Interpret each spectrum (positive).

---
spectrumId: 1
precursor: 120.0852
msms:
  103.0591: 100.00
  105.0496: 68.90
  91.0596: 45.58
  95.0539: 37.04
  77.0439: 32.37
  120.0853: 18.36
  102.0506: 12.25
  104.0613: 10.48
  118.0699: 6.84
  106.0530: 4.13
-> Tentative composition C5H14NS+. This spectrum alone may not be enough to confirm it. Much of the strong signal is not assigned to this ion. RT 0.9 min.

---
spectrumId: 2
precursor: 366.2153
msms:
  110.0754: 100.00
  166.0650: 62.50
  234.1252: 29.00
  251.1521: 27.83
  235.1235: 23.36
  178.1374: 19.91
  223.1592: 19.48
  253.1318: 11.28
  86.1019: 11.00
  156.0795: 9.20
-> Likely formula C17H27N5O4 ([M+H]+, ion C17H28N5O4+). This scan alone may not settle the call. Confidence 0.92. RT 1.0 min.
Fragment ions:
- 166.0650: C12H8N+
- 235.1235: C16H15N2+
Chance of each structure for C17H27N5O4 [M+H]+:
- CC(C)CC(N)C(=O)NC(Cc1cnc[nH]1)C(=O)N1CCCC1C(=O)O (0.42)
- CCC(C)C(N)C(=O)NC(Cc1cnc[nH]1)C(=O)N1CCCC1C(=O)O (0.10)
- not listed (0.48)

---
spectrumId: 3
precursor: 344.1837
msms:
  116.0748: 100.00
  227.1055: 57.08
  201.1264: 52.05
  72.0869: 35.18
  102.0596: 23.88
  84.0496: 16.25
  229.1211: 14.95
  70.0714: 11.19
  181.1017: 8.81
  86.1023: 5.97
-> Tentative composition C15H26N3O6+. Much of the strong signal is not assigned to this ion. RT 1.0 min.

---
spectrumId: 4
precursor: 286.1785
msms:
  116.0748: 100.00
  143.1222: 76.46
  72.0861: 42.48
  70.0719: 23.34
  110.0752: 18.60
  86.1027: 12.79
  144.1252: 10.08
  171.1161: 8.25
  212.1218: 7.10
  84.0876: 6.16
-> Tentative composition C13H24N3O4+. This scan alone may not settle the call. Much of the strong signal is not assigned to this ion. RT 1.1 min.

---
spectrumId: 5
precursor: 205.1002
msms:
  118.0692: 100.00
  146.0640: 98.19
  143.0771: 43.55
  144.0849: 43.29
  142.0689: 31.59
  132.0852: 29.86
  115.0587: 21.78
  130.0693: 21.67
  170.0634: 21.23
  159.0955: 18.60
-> Likely formula C11H12N2O2 ([M+H]+, ion C11H13N2O2+). Much of the strong signal is not assigned to this ion. RT 1.2 min.

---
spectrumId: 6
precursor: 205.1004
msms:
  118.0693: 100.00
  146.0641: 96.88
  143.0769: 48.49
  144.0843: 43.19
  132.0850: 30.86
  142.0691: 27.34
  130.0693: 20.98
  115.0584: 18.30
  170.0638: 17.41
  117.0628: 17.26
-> Likely formula C11H12N2O2 ([M+H]+, ion C11H13N2O2+). Much of the strong signal is not assigned to this ion. RT 2.2 min.

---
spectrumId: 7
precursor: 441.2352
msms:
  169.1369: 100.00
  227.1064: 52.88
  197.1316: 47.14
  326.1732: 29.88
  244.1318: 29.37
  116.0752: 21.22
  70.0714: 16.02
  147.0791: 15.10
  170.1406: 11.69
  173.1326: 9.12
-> Likely formula C20H32N4O7 ([M+H]+, ion C20H33N4O7+). Confidence 0.99. RT 2.6 min.
Fragment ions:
- 173.1326: C13H17+
- 197.1316: C15H17+
- 227.1064: C15H15O2+
- 326.1732: C15H24N3O5+
Chance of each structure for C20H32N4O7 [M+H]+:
- CC(C)C(NC(=O)C1CCCN1)C(=O)NC(CCC(=O)O)C(=O)N1CCCC1C(=O)O (in silico) (0.14)
- not listed (0.86)

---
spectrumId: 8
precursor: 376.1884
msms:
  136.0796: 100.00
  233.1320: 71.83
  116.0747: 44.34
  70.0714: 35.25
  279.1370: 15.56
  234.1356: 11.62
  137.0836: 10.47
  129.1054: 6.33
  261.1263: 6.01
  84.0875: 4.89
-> Ion formula C19H26N3O5+; adduct and structure open. Much of the strong signal is not assigned to this ion. RT 2.6 min.

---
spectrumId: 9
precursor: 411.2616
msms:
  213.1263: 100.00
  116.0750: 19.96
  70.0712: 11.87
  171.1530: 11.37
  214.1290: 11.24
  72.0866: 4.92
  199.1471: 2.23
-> Tentatively CC(C)C(N)C(=O)NC(C(=O)N1CCCC1C(=O)N1CCCC1C(=O)O)C(C)C or a related isomer (C20H34N4O5, [M+H]+). This scan alone may not settle the call. Confidence 0.64. RT 2.7 min.
Chance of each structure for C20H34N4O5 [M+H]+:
- CC(C)C(N)C(=O)NC(C(=O)N1CCCC1C(=O)N1CCCC1C(=O)O)C(C)C (0.64)
- not listed (0.36)

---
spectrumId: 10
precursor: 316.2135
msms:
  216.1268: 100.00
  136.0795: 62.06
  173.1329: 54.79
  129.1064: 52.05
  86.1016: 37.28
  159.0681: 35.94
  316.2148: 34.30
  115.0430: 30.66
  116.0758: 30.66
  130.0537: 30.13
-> Likely formula C16H29NO5 ([M+H]+, ion C16H30NO5+). Much of the strong signal is not assigned to this ion. RT 2.7 min.

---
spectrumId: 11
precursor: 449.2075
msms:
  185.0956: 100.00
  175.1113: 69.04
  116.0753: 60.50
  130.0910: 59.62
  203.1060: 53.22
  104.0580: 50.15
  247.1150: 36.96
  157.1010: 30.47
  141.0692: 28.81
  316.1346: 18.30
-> Tentatively CSCCC(NC(=O)C(NC(=O)C(N)C(C)O)C(C)O)C(=O)N1CCCC1C(=O)O or a related isomer (C18H32N4O7S, [M+H]+). Likely class: Carboxylic acids and derivatives. Confidence 0.56. RT 2.7 min.
Fragment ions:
- 141.0692: C11H9+
- 157.1010: C12H13+
- 175.1113: C12H15O+
- 185.0956: C13H13O+
- 203.1060: C13H15O2+
- 247.1150: C15H19OS+
Chance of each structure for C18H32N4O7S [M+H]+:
- CSCCC(NC(=O)C(NC(=O)C(N)C(C)O)C(C)O)C(=O)N1CCCC1C(=O)O (0.56)
- not listed (0.44)

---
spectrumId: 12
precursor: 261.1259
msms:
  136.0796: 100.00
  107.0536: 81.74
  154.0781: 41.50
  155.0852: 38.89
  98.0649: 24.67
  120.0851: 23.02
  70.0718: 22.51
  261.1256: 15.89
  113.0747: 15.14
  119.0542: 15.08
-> Tentative composition C14H17N2O3+. This scan alone may not settle the call. Much of the strong signal is not assigned to this ion. RT 2.8 min.

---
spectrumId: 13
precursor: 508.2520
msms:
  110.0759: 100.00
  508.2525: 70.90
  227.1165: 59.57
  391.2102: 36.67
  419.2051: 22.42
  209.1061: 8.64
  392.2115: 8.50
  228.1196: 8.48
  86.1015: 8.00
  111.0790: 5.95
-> Likely formula C22H33N7O7 ([M+H]+, ion C22H34N7O7+). Likely class: Polypeptides. Confidence 0.87. RT 2.8 min.
Fragment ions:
- 209.1061: C14H13N2+
- 391.2102: C18H27N6O4+
- 419.2051: C19H27N6O5+ loss of C3H7NO2
- 508.2525: precursor
Chance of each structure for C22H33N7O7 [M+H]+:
- CC(C)CC(NC(=O)CNC(=O)C1CCC(=O)N1)C(=O)NC(Cc1cnc[nH]1)C(=O)NC(C)C(=O)O (in silico) (0.12)
- CCC(C)C(NC(=O)CNC(=O)C1CCC(=O)N1)C(=O)NC(Cc1cnc[nH]1)C(=O)NC(C)C(=O)O (in silico) (0.07)
- not listed (0.81)

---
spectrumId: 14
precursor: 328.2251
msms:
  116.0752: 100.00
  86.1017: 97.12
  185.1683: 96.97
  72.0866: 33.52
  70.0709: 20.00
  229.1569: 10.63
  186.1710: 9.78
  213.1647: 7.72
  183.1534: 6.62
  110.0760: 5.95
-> Tentative composition C16H30N3O4+. Much of the strong signal is not assigned to this ion. RT 2.8 min.

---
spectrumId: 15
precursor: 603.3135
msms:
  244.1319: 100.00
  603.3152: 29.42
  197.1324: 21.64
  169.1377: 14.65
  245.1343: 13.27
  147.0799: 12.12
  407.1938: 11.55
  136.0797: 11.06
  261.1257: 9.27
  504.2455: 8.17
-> Likely CC(C)C(N)C(=O)N1CCCC1C(=O)NC(Cc1ccc(O)cc1)C(=O)N1CCCC1C(=O)NC(CCC(N)=O)C(=O)O or a close isomer (C29H42N6O8, [M+H]+). Likely class: Polypeptides. Confidence 0.79. RT 2.8 min.
Fragment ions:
- 147.0799: C10H11O+
- 197.1324: C15H17+
- 504.2455: C24H34N5O7+ loss of C5H9NO
- 603.3152: precursor
Chance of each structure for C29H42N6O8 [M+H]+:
- CC(C)C(N)C(=O)N1CCCC1C(=O)NC(Cc1ccc(O)cc1)C(=O)N1CCCC1C(=O)NC(CCC(N)=O)C(=O)O (0.79)
- not listed (0.21)

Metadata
Source: Staphylococcus aureus
MS platform: maXis
Preparation in this study: Untargeted reversed-phase C18 HRLC-MS/MS on a maXis instrument.
Method: RP-C18 untargeted HRLC-MS/MS, maXis
Medium: CA-MHB
Study: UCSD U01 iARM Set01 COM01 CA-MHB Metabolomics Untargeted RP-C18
